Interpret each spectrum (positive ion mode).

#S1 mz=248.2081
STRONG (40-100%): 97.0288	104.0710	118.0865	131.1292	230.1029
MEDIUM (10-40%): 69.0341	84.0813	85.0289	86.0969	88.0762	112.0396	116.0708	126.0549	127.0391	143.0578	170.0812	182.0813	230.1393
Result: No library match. No confident formula. By mass alone: 131.1292 C5H15N4+. It comes off at 18 s.

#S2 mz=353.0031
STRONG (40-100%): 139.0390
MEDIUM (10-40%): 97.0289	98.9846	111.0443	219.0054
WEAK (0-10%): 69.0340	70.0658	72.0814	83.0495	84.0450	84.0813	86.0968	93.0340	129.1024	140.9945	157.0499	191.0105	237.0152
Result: Ion formula C7H15O12P2+; adduct and structure open. Confidence 1.00. It comes off at 23 s.
Ranked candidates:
- sedoheptulose 1,7-bisphosphate, O=C(COP(=O)(O)O)C(O)C(O)C(O)C(O)COP(=O)(O)O as [M+H-H2O]+ (0.30)
- O=C(COP(=O)(O)O)C(=O)CC(O)C(O)COP(=O)(O)O as [M+H]+ (in silico) (0.03)
- none of these (0.67)
Annotated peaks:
- 191.0105 C6H8O5P+
- 157.0499 C7H9O4+
- 140.9945 C2H6O5P+
- 139.0390 C7H7O3+
- 111.0443 C6H7O2+
- 98.9846 H4O4P+
- 97.0289 C5H5O2+
- 93.0340 C6H5O+
- 83.0495 C5H7O+
- 69.0340 C4H5O+

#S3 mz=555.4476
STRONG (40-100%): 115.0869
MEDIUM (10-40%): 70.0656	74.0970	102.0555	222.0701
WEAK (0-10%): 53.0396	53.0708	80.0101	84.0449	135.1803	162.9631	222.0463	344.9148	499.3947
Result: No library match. No confident formula. By mass alone: 115.0869 C5H11N2O+, 102.0555 C4H8NO2+, 84.0449 C4H6NO+, 74.0970 C4H12N+, 70.0656 C4H8N+. It comes off at 347 s.

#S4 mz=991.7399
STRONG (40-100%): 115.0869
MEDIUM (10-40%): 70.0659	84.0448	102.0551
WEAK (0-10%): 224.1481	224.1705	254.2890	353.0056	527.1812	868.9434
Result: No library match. No confident formula. By mass alone: 115.0869 C5H11N2O+, 102.0551 C4H8NO2+, 84.0448 C4H6NO+. It comes off at 353 s.

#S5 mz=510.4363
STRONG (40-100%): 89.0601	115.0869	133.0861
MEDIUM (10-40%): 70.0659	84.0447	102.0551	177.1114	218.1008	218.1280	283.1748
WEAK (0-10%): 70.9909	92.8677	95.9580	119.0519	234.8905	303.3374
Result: Ion formula C27H60NO7+; adduct and structure open. Likely class: Organooxygen compounds. This scan alone may not settle the call. Confidence 0.98. It comes off at 361 s.
Annotated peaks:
- 283.1748 C12H27O7+

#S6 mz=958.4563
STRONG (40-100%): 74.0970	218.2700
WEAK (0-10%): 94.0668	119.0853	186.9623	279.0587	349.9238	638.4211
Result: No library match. No confident formula. By mass alone: 119.0853 C9H11+, 74.0970 C4H12N+. It comes off at 386 s.

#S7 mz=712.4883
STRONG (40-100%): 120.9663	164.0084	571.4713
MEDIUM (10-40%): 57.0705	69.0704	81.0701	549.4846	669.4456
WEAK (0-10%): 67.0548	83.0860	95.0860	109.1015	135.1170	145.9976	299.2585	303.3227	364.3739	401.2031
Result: Ion formula C37H72NNaO8P+; adduct and structure open. Likely class: Glycerophospholipids. Confidence 0.98. It comes off at 488 s.
Annotated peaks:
- 669.4456 C35H67NaO8P+ loss of C2H5N
- 571.4713 C35H64NaO4+
- 549.4846 C33H66NaO4+
- 299.2585 C18H35O3+
- 164.0084 C2H8NNaO4P+
- 145.9976 C2H6NNaO3P+
- 135.1170 C10H15+
- 109.1015 C8H13+
- 95.0860 C7H11+
- 83.0860 C6H11+
- 81.0701 C6H9+
- 69.0704 C5H9+
- 67.0548 C5H7+
- 57.0705 C4H9+

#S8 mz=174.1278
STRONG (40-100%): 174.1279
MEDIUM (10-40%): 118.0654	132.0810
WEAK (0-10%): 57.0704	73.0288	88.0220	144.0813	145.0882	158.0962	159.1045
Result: [M+H]+ of C12H15N, probably 2,2,4-Trimethyl-1,2-dihydroquinoline, CC1=CC(C)(C)Nc2ccccc21. Likely class: Quinolines and derivatives. This scan alone may not settle the call. Confidence 0.83. It comes off at 591 s.
Ranked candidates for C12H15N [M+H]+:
- 2,2,4-Trimethyl-1,2-dihydroquinoline, CC1=CC(C)(C)Nc2ccccc21 (0.83)
- none of these (0.17)
Annotated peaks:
- 174.1279 precursor
- 159.1045 C11H13N+•
- 158.0962 C11H12N+ loss of CH4
- 145.0882 C10H11N+•
- 144.0813 C10H10N+ loss of C2H6
- 132.0810 C9H10N+ loss of C3H6
- 118.0654 C8H8N+ loss of C4H8
- 57.0704 C4H9+

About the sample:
The study covers: Botrytis cinerea, Bacillus subtilis
Acquired on: Q Exactive HF
Method: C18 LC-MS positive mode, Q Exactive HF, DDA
Project: Botrytis-Bacillus - Interaction
Tags: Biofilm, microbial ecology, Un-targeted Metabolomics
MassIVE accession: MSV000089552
